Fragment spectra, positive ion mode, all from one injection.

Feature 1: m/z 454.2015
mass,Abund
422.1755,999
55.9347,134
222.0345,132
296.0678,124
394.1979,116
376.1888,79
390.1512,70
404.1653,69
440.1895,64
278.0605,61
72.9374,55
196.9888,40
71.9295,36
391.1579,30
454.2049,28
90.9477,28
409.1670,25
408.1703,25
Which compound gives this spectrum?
Tentative formulas, best first: C24H31F3NO2S+, score 0.44. Losses from the precursor: CH4O to 422.1755. Observed at 789 s. CE 32.

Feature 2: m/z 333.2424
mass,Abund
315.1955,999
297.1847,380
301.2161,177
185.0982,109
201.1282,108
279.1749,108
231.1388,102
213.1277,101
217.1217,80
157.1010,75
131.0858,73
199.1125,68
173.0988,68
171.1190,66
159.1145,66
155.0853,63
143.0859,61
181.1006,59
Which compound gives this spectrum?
Ion formula C21H33O3+; adduct and structure open. A better scan would help confirm this. Some main peaks are unassigned, so the spectrum may be mixed. The spectrum may be mixed. Observed at 789 s. CE 32.

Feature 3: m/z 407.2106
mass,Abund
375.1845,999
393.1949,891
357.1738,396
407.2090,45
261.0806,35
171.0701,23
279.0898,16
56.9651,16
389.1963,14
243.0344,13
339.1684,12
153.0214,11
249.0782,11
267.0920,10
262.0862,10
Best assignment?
Tentative formulas, best first: C19H37O5P2+, score 0.47; C20H31N4O3S+, score 0.18. Losses from the precursor: CH4O to 375.1845. Observed at 789 s. CE 32.

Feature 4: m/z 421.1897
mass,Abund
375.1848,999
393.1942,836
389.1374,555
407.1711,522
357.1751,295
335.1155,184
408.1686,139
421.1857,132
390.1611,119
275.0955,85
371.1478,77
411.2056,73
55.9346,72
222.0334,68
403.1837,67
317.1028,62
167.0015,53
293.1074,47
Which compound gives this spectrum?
Losses from the precursor: CO to 393.1942, CH2O2 to 375.1848, CH2O2 + H2O to 357.1751. Observed at 790 s. CE 32.

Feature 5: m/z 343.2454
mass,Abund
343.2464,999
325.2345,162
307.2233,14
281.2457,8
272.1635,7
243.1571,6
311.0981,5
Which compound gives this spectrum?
Losses from the precursor: H2O to 325.2345. Observed at 790 s. CE 32.

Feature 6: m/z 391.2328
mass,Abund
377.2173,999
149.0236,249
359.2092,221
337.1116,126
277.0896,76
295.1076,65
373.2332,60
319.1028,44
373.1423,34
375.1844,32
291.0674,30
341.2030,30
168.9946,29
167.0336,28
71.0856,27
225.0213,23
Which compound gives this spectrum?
Best ion formula, uncertain: C19H35O8+. The call may need more than this one scan. Estimated probability 0.79. The spectrum may be mixed. Observed at 790 s. CE 32.
Possible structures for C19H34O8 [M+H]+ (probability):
- O=C1CCCCCCCC(=O)OCCOCCOCCOCCOCCO1 (in silico) (0.12)
- something else (0.88)
Assigned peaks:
- m/z 149.0236 C8H5O3+
- m/z 377.2173 C18H33O8+ (loss of CH2)

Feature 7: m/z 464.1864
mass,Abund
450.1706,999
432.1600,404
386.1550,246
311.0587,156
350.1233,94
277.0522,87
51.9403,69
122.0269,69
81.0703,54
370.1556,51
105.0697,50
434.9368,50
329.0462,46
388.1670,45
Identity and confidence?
Tentative formulas, best first: C30H26NO4+, score 0.54. Top candidate: [M+H]+ of C30H25NO4. If C30H26NO4+: main product ions: 450.1706 C29H24NO4+, 432.1600 C29H22NO3+, 386.1550 C28H20NO+, 105.0697 C8H9+, 81.0703 C6H9+. Losses from the precursor: CH4O to 432.1600. Observed at 790 s. CE 32.

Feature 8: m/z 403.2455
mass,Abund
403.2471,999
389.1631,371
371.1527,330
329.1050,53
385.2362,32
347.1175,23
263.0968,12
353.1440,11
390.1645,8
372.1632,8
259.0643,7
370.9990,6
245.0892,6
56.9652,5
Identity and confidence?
Best ion formula, uncertain: C22H36NaO5+. Observed at 791 s. CE 32.

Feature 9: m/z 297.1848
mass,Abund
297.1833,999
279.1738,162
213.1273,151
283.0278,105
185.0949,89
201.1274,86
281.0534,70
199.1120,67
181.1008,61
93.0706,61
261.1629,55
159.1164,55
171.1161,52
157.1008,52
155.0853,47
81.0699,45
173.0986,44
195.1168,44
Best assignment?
Losses from the precursor: H2O to 279.1738, 2 H2O to 261.1629. Small ions: 159.1164 C12H15+, 157.1008 C12H13+, 155.0853 C12H11+, 93.0706 C7H9+, 81.0699 C6H9+. Observed at 791 s. CE 32.

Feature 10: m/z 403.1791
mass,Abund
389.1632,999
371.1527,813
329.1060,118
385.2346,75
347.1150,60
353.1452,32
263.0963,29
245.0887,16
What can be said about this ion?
Losses from the precursor: CH4O to 371.1527. The spectrum may be mixed. Observed at 791 s. CE 32.

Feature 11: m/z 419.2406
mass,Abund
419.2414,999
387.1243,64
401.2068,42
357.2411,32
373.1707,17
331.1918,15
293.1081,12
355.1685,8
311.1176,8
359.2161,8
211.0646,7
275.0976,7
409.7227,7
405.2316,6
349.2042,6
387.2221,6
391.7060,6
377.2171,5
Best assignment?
Ion formula C22H36NaO6+; adduct and structure open. A better scan would help confirm this. The spectrum may be mixed. Observed at 792 s. CE 32.

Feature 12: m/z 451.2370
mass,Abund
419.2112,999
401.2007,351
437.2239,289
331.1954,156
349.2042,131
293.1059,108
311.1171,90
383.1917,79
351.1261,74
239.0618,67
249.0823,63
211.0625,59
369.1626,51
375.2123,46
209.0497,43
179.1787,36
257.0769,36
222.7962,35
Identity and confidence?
Tentative formulas, best first: C22H35N4O4S+, score 0.12. Losses from the precursor: CH4O to 419.2112. Observed at 792 s. CE 32.

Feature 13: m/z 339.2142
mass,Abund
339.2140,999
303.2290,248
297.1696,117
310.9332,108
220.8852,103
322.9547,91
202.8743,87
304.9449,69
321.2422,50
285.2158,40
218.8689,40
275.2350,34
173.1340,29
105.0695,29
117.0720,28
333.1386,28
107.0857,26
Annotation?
Best ion formula, uncertain: C17H32NaO5+. This ion alone may not settle the call. The spectrum may be mixed. Observed at 792 s. CE 32.

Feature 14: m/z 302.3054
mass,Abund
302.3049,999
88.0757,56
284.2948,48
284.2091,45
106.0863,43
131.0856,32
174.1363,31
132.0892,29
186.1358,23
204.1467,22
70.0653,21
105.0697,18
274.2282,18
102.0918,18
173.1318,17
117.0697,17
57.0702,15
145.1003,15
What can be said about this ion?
Ion formula C18H40NO2+; adduct and structure open. Observed at 792 s. CE 32.

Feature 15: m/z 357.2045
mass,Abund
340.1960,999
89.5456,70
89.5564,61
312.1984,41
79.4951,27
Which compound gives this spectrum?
Best ion formula, uncertain: C20H30NaO4+. A better scan would help confirm this. Some main peaks are unassigned, so the spectrum may be mixed. Observed at 792 s. CE 32.

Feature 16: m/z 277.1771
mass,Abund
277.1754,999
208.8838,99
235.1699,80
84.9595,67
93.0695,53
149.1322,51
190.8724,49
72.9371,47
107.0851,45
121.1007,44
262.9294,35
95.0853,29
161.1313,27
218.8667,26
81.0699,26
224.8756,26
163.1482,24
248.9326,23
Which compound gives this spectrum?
Likely inorganic or metal-containing ion. A better scan would help confirm this. Estimated probability 0.78. Observed at 793 s. CE 32.

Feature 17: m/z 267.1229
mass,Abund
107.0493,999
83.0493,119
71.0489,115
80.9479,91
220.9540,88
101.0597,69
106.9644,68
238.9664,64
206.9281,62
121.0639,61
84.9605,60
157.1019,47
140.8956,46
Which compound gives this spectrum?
Tentative formulas, best first: C14H19O5+, score 0.77. If C14H19O5+: fragments: 157.1019 C12H13+, 121.0639 C8H9O+, 107.0493 C7H7O+, 101.0597 C5H9O2+, 83.0493 C5H7O+, 71.0489 C4H7O+. Observed at 793 s. CE 32.

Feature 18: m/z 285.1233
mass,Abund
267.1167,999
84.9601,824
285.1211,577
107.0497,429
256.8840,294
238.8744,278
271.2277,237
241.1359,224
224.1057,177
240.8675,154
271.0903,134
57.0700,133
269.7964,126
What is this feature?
Small ions: 107.0497 C7H7O+, 57.0700 C4H9+. Observed at 793 s. CE 32.

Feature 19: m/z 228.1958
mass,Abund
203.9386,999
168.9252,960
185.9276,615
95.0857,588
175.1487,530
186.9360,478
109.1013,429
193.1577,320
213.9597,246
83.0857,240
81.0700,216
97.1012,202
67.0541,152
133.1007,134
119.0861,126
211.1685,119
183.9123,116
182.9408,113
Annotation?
Ion formula C13H26NO2+; adduct and structure open. The spectrum may be mixed. Observed at 794 s. CE 32.

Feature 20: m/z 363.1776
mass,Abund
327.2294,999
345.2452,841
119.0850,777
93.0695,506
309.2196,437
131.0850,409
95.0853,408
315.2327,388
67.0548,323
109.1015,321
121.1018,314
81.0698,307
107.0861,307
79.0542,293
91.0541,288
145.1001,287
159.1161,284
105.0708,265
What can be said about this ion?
Small ions: 121.1018 C9H13+, 109.1015 C8H13+, 107.0861 C8H11+, 95.0853 C7H11+, 93.0695 C7H9+, 91.0541 C7H7+, 81.0698 C6H9+, 79.0542 C6H7+, 67.0548 C5H7+. Observed at 795 s. CE 32.

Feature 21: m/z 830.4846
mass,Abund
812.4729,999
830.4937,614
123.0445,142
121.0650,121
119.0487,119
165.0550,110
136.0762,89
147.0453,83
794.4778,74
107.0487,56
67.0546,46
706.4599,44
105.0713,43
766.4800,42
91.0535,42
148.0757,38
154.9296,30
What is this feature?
Losses from the precursor: H2O to 812.4729. Small ions: 136.0762 C8H10NO+, 123.0445 C7H7O2+, 121.0650 C8H9O+. Observed at 796 s. CE 32.

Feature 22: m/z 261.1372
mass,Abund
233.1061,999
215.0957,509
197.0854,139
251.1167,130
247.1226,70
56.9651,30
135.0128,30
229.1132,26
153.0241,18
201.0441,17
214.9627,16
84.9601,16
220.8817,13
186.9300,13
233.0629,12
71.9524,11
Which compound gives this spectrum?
Likely metal adduct ion. Estimated probability 0.74. The spectrum may be mixed. Observed at 796 s. CE 32.

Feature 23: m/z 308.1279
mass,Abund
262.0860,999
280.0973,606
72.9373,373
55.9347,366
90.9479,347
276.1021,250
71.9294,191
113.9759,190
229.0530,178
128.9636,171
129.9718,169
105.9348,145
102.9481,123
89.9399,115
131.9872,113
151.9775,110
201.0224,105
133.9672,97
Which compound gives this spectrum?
Reads as iron adduct ion (FeC12H28O5+). Estimated probability 0.92. Observed at 796 s. CE 32.

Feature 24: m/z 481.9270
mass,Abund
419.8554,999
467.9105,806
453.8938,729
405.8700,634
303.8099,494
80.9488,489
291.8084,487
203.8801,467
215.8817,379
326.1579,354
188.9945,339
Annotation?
Likely inorganic or metal-containing ion. Estimated probability 0.65. Observed at 796 s. CE 32.

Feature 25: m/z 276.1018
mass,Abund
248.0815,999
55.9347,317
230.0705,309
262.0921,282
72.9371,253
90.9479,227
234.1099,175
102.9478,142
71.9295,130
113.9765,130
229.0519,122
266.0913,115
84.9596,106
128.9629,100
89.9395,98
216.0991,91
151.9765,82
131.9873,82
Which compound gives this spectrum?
Reads as iron adduct ion (FeC11H24O4+). Estimated probability 0.91. Observed at 797 s. CE 32.

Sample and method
Species: Homo sapiens
MS platform: Thermo Q Exactive HF-X Orbitrap
Preparation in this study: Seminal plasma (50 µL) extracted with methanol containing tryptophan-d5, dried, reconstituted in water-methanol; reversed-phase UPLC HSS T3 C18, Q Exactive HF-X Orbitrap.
Run details: clinical group: low semen quality; material: seminal plasma; birth outcome: Not-live birth; chromatography: Reversed phase; Acquity UPLC HSS T3 C18 (100 x 2.1mm, 1.8um)
Data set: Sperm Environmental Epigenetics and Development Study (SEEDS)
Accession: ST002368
